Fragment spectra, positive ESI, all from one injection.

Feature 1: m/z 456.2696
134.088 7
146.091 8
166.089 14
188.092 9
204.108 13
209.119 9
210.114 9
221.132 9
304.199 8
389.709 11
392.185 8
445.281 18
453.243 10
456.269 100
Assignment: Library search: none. No confident formula. Small ions: 146.091 C5H12N3O2+. tR 9.6 min.

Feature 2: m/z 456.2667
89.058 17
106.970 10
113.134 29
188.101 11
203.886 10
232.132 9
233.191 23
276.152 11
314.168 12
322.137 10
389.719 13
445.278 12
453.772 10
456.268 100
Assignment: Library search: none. No confident formula. Small ions: 89.058 C4H9O2+. tR 11.0 min.

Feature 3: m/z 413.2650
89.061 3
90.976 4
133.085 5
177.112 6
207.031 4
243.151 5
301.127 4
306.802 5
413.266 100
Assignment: The ion is C24H38NaO4+. A better scan would help confirm this. tR 11.5 min.

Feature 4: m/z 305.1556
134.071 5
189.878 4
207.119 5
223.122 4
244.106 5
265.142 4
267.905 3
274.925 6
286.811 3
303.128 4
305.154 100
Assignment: Best ion formula, uncertain: C16H22ClN4+. A better scan would help confirm this. tR 12.1 min.

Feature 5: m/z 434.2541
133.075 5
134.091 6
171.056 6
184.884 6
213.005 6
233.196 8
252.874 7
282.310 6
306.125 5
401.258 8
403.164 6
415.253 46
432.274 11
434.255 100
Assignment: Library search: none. No confident formula. tR 12.2 min.

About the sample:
Instrument: maXis 4G
Run type: blank
Data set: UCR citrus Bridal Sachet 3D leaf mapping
Tags: citrus, orange, HLB, greening, leaf
Accession: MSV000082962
